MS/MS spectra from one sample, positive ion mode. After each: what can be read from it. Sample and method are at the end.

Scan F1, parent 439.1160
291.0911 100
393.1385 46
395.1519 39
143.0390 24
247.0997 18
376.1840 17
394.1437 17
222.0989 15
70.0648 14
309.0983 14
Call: Small ions: 70.0648 C4H8N+. Formula: undetermined. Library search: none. RT 2.8 min.

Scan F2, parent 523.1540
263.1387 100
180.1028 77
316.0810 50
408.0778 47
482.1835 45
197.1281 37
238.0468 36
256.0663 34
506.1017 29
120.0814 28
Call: Small ions: 120.0814 C8H10N+. Formula: undetermined. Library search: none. RT 2.8 min.

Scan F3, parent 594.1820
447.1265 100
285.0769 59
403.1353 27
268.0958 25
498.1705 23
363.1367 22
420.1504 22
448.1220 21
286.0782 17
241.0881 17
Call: Composition C27H32NO14+; not identified further. RT 2.8 min.

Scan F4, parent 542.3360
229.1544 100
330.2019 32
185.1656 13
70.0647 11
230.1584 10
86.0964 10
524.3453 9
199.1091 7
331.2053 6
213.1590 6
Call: Small ions: 86.0964 C5H12N+, 70.0647 C4H8N+. Formula: undetermined. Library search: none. RT 2.9 min.

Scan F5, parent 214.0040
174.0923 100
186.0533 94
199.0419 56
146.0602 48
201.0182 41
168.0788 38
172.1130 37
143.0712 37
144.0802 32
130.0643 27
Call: Formula: undetermined. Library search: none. RT 2.9 min.

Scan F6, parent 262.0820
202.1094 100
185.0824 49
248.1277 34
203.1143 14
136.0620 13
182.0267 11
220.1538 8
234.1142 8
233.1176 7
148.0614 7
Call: Small ions: 136.0620 C5H6N5+. Formula: undetermined. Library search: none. RT 2.9 min.

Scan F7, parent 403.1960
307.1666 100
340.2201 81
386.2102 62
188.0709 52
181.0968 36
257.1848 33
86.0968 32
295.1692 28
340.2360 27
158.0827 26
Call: Small ions: 86.0968 C5H12N+. Formula: undetermined. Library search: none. RT 2.9 min.

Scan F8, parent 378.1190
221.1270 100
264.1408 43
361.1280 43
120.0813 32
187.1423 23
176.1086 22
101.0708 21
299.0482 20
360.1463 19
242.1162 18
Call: Small ions: 120.0813 C8H10N+, 101.0708 C4H9N2O+. Formula: undetermined. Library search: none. RT 2.9 min.

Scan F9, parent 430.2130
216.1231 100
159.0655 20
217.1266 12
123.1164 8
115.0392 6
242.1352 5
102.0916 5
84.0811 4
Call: Small ions: 123.1164 C9H15+, 115.0392 C5H7O3+, 102.0916 C5H12NO+. Formula: undetermined. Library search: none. RT 2.9 min.

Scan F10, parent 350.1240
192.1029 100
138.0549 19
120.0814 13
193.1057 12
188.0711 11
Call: Best ion formula, uncertain: C17H20NO7+. RT 2.9 min.
Assigned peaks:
- 120.0814 = C8H10N+
- 138.0549 = C7H8NO2+
- 188.0711 = C11H10NO2+
- 192.1029 = C11H14NO2+

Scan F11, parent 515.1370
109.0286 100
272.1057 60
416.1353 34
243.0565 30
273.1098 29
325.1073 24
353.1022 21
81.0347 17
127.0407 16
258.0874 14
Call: Small ions: 109.0286 C6H5O2+. Formula: undetermined. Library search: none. RT 2.9 min.

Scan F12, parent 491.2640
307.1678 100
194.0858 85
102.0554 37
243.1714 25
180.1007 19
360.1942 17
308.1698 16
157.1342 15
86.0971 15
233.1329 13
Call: Small ions: 157.1342 C8H17N2O+, 102.0554 C4H8NO2+, 86.0971 C5H12N+. Formula: undetermined. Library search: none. RT 2.9 min.

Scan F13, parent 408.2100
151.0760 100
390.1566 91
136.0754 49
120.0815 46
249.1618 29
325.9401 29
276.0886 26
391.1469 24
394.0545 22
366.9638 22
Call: Small ions: 151.0760 C9H11O2+, 120.0815 C8H10N+. Formula: undetermined. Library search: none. RT 2.9 min.

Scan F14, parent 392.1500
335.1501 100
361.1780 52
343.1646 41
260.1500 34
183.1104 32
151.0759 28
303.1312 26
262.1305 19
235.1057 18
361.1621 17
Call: Formula: undetermined. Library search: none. RT 2.9 min.

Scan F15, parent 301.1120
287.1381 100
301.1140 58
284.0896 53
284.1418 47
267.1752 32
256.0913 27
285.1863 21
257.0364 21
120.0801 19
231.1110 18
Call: Losses from the precursor: CH3NO to 256.0913. Formula: undetermined. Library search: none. RT 2.9 min.

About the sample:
Organism: Lecanicillium psalliotae
Acquired on: Xevo TQ MS
Medium: oats
Strain: H35
Project: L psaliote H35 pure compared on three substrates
